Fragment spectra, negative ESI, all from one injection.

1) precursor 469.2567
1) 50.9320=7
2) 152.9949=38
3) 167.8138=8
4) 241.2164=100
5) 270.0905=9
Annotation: Likely the lipid LPG 15:0 (C21H43O9P, [M-H]-). Estimated probability 0.82.
Annotated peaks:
- 152.9949 = C3H6O5P-
- 241.2164 = C15H29O2-

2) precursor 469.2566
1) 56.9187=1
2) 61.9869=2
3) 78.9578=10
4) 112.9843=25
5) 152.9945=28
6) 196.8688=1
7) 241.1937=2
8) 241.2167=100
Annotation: Likely the lipid LPG 15:0 (C21H43O9P, [M-H]-). Estimated probability 0.77.
Annotated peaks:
- 241.2167 = C15H29O2-

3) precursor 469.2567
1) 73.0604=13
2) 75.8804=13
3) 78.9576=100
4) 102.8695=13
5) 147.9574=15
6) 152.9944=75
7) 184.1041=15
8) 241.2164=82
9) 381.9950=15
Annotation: The ion is C21H42O9P-.

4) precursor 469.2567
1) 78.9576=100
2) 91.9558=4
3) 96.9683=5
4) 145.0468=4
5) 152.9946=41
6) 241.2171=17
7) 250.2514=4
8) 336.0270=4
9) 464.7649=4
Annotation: The ion is C21H42O9P-.

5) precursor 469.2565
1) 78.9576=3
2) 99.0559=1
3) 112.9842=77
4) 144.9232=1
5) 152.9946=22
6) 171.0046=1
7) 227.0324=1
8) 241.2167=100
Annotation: Likely the lipid LPG 15:0 (C21H43O9P, [M-H]-). Estimated probability 0.75.
Annotated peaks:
- 241.2167 = C15H29O2-

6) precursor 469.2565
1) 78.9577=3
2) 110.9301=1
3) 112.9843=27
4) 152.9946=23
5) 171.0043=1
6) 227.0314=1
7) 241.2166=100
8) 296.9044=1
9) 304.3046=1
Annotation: Likely the lipid LPG 15:0 (C21H43O9P, [M-H]-). Estimated probability 0.78.
Annotated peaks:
- 241.2166 = C15H29O2-

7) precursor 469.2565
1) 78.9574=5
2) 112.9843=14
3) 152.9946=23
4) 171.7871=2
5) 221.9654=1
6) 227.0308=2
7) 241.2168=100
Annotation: Likely the lipid LPG 15:0 (C21H43O9P, [M-H]-). Estimated probability 0.79.
Annotated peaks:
- 241.2168 = C15H29O2-

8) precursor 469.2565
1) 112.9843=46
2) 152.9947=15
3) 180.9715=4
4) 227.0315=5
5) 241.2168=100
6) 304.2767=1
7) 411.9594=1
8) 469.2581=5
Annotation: Likely the lipid LPG 15:0 (C21H43O9P, [M-H]-). Estimated probability 0.77.
Annotated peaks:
- 241.2168 = C15H29O2-
- 469.2581 = C21H42O9P- precursor

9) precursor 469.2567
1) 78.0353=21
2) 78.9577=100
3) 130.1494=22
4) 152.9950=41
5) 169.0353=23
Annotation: Ion formula probably C21H42O9P-.

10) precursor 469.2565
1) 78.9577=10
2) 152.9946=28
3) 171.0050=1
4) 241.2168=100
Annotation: Likely the lipid LPG 15:0 (C21H43O9P, [M-H]-). Estimated probability 0.79.
Annotated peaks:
- 241.2168 = C15H29O2-

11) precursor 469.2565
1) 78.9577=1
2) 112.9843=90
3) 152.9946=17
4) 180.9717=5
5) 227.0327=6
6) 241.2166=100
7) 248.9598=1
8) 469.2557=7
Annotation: Likely the lipid LPG 15:0 (C21H43O9P, [M-H]-).

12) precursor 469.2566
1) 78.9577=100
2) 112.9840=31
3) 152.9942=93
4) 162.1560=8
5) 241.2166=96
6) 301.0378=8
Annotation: The ion is C21H42O9P-.
